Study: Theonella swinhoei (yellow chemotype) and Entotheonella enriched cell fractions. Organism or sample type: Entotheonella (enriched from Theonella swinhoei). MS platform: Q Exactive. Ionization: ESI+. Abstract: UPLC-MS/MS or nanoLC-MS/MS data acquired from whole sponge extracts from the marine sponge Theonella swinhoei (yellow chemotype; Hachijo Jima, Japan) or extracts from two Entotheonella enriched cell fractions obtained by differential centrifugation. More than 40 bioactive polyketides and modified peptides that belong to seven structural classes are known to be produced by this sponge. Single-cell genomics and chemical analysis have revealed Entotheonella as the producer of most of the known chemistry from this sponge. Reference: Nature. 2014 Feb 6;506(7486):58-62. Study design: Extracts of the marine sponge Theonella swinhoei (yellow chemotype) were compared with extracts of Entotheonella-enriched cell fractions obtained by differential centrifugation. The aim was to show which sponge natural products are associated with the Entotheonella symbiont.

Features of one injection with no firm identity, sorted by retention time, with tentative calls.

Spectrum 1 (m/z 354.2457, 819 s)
VERY STRONG (50-100%): [59.0494 [C3H7O+] / 87.0438 [C4H7O2+]]
STRONG (20-50%): [101.0591 [C5H9O2+] / 115.0745 [C6H11O2+]]
MEDIUM (5-20%): [57.0338 [C3H5O+] / 95.0849 [C7H11+] / 104.0700 / 117.0905 [C6H13O2+] / 230.1369 / 308.8942]
WEAK (0-5%): [69.0700 [C5H9+] / 73.0283 [C3H5O2+] / 81.0697 [C6H9+] / 91.0572 / 190.1333]
Call: Tentative composition C16H36NO7+. Estimated probability 0.83.

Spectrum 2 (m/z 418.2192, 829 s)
VERY STRONG (50-100%): [105.0695 [C8H9+]]
STRONG (20-50%): [121.0642 [C8H9O+]]
MEDIUM (5-20%): [57.0703 [C4H9+] / 69.0336 [C4H5O+] / 70.9429 / 71.0856 [C5H11+] / 75.0554 / 92.0379 / 119.0483 [C8H7O+] / 129.0533 [C6H9O3+] / 276.7920]
Call: Likely formula C23H28O6 ([M+NH4]+, ion C23H32NO6+). Estimated probability 0.71.
Structure candidates for C23H28O6 [M+NH4]+, most likely first: Cc1ccc(C2OC(C(O)CO)C3OC(c4ccc(C)cc4)OC(C)C3O2)cc1 (in silico) 8%; Cc1ccc(C2COC3COC(c4ccc(C)cc4)OC3C(C(O)CO)O2)cc1 4%; Cc1ccc(C2OC3COC(c4ccc(C)c(C)c4)OC3C(C(O)CO)O2)cc1 4%; something else 84%

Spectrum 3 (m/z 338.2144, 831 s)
VERY STRONG (50-100%): [101.0593 [C5H9O2+]]
STRONG (20-50%): [59.0494 [C3H7O+] / 87.0438 [C4H7O2+]]
MEDIUM (5-20%): [102.0629]
WEAK (0-5%): [115.0748 [C6H11O2+]]
Call: Tentative composition C15H32NO7+. Estimated probability 0.63.
Structure candidates for C15H28O7 [M+NH4]+, most likely first: 2-[2-[2-(2-acetyloxypropoxy)propoxy]propoxy]ethyl acetate, CC(=O)OCCOCC(C)OCC(C)OCC(C)OC(C)=O 15%; something else 85%

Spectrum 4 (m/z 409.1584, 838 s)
VERY STRONG (50-100%): [409.1576 [C22H26NaO6+ precursor]]
STRONG (20-50%): [101.0592 [C5H9O2+]]
MEDIUM (5-20%): [87.0435 [C4H7O2+] / 92.0442 / 105.0695 [C8H9+] / 115.0750 [C6H11O2+]]
WEAK (0-5%): [76.8716 / 130.8970 / 259.3141]
Call: Tentative composition C22H26NaO6+. Estimated probability 0.84.

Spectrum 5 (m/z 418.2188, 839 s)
VERY STRONG (50-100%): [105.0694 [C8H9+]]
STRONG (20-50%): [121.0639 [C8H9O+]]
MEDIUM (5-20%): [69.0336 [C4H5O+] / 106.0727 / 129.0540 [C6H9O3+]]
WEAK (0-5%): [92.0376 / 149.0220 [C8H5O3+]]
Call: Tentative composition C23H32NO6+. A better scan would help confirm this. Estimated probability 0.72.

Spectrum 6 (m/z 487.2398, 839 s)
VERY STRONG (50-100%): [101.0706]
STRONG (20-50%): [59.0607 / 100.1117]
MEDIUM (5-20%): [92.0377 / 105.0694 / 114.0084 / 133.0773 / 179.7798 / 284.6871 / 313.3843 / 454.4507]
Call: Small ions: 105.0694 C8H9+, 101.0706 C4H9N2O+, 100.1117 C6H14N+, 59.0607 C2H7N2+. No confident formula. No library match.

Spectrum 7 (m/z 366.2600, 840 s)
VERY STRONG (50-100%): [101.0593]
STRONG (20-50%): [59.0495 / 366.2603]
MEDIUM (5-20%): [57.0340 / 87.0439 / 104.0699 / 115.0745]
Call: Formula candidates: C21H36NO4+ (78% of fragment height). The first would be C21H35NO4 as [M+H]+. If C21H36NO4+: assigned ions: 115.0745 C6H11O2+, 104.0699 C4H10NO2+, 101.0593 C5H9O2+, 87.0439 C4H7O2+, 59.0495 C3H7O+, 57.0340 C3H5O+. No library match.

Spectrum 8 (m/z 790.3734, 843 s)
VERY STRONG (50-100%): [105.0693 [C8H9+]]
STRONG (20-50%): [121.0640 [C8H9O+]]
MEDIUM (5-20%): [69.0336 [C4H5O+] / 106.0726 / 129.0531 [C6H9O3+] / 147.0638 [C6H11O4+]]
Call: Likely formula C22H26O6 ([2M+NH4]+, ion C44H56NO12+). Another ion of the same compound would help confirm this. Estimated probability 0.86.
